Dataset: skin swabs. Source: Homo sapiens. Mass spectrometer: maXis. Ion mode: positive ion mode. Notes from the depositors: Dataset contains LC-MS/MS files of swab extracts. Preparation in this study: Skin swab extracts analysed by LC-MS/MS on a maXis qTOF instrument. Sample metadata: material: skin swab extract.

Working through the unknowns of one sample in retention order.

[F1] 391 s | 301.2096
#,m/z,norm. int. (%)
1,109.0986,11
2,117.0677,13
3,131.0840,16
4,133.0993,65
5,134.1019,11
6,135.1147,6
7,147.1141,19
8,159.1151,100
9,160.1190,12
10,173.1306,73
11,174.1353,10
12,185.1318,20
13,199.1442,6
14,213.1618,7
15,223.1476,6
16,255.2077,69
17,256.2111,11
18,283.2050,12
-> Candidate ion formulas, none certain: C15H29N2O4+, score 0.51. If right, neutral C15H28N2O4, [M+H]+. Under C15H29N2O4+: assigned ions: 255.2077 C14H27N2O2+, 213.1618 C11H21N2O2+, 199.1442 C10H19N2O2+, 185.1318 C14H17+, 173.1306 C13H17+, 159.1151 C12H15+, 147.1141 C6H15N2O2+, 133.0993 C10H13+, 131.0840 C10H11+.

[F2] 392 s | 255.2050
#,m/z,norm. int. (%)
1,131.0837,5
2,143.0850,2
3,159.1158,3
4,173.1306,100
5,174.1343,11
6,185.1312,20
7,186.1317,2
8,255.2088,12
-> Candidate ion formulas, none certain: C14H27N2O2+, score 0.49.

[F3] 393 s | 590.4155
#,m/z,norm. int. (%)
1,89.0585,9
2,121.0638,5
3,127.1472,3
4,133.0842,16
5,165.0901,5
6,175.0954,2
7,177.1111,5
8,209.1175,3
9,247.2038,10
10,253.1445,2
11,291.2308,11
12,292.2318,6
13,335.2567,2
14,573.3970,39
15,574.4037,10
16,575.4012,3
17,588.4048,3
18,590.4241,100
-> Candidate ion formulas, none certain: C31H61NO7P+, score 0.33. By mass alone: 127.1472 C9H19+, 89.0585 C4H9O2+.

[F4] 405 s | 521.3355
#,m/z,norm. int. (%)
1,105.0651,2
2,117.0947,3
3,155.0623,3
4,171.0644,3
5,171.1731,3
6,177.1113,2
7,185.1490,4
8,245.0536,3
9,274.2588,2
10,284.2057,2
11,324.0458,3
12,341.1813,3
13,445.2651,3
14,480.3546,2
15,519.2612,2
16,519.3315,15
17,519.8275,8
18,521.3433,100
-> No confident match or formula.

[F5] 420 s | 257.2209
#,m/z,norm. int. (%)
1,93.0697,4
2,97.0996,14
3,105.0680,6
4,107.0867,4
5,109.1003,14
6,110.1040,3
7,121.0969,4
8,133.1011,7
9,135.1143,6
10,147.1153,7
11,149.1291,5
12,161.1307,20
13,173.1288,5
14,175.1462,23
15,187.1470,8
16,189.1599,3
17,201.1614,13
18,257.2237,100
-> Candidate ion formulas, none certain: C14H29N2O2+, score 0.32. Losses from the precursor: C5H8 to 189.1599. By mass alone: 97.0996 C7H13+.

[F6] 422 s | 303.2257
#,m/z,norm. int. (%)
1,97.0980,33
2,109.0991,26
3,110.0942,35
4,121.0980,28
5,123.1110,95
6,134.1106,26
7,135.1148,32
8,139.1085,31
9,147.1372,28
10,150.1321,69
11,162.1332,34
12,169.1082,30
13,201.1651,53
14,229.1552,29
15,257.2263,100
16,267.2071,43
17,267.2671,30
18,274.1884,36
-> By mass alone: 147.1372 C8H19O2+.

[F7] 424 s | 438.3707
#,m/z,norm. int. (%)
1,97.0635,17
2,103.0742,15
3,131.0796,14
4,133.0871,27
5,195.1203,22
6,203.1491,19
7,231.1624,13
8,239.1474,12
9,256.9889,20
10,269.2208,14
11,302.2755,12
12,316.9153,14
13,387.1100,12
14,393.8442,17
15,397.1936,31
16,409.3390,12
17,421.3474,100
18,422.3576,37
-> Losses from the precursor: NH3 to 421.3474. By mass alone: 131.0796 C5H11N2O2+.

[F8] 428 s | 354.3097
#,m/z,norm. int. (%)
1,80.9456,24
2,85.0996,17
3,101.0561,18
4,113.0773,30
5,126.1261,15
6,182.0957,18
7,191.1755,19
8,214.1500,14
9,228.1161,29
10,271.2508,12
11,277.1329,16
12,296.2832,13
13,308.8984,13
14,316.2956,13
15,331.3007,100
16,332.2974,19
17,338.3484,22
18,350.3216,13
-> By mass alone: 126.1261 C8H16N+, 85.0996 C6H13+.

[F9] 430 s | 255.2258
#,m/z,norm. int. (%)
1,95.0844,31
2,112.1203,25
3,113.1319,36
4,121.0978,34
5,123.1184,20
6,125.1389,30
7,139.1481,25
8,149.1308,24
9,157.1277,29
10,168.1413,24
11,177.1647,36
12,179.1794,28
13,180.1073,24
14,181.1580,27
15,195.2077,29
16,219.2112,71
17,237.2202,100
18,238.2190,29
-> No confident match or formula.

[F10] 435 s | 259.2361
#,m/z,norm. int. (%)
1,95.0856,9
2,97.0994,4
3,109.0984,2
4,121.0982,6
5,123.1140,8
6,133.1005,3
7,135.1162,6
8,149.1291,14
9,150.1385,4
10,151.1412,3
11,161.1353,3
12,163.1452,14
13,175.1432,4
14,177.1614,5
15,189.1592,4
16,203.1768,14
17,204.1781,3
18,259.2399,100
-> Candidate ion formulas, none certain: C14H31N2O2+, score 0.18. By mass alone: 97.0994 C7H13+.

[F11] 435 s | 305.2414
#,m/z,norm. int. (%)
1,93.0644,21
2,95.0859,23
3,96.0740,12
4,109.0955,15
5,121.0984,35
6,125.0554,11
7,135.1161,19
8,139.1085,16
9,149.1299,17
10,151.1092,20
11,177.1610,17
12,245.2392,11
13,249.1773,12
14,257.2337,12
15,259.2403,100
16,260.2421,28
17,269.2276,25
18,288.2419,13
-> Candidate ion formulas, none certain: C15H33N2O4+, score 0.11. Losses from the precursor: C4H8 to 249.1773. By mass alone: 95.0859 C7H11+.

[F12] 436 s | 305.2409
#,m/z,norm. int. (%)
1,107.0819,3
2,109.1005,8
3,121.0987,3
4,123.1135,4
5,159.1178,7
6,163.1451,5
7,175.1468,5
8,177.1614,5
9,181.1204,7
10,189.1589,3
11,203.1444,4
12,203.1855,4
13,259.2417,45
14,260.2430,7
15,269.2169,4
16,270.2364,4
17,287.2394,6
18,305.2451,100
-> Best ion formula, uncertain: C20H31O2+. What was isolated is the M+2 isotope of that ion.

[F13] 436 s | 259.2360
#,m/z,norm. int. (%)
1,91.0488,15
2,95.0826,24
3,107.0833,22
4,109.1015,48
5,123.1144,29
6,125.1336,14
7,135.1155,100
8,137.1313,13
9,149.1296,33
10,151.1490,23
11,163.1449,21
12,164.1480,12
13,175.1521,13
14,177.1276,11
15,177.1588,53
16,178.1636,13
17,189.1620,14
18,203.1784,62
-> No annotation.

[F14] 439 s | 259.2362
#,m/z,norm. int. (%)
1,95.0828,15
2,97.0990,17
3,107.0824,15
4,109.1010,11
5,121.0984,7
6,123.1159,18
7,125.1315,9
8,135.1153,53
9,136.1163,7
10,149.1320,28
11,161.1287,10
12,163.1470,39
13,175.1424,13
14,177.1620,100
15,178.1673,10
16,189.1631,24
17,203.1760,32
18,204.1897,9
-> Candidate ion formulas, none certain: C14H31N2O2+, score 0.19. By mass alone: 125.1315 C9H17+.

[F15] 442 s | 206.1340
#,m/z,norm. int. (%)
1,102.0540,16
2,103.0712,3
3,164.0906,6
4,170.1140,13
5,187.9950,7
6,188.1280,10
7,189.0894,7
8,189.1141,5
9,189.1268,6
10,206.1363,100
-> Losses from the precursor: 2 H2O to 170.1140.
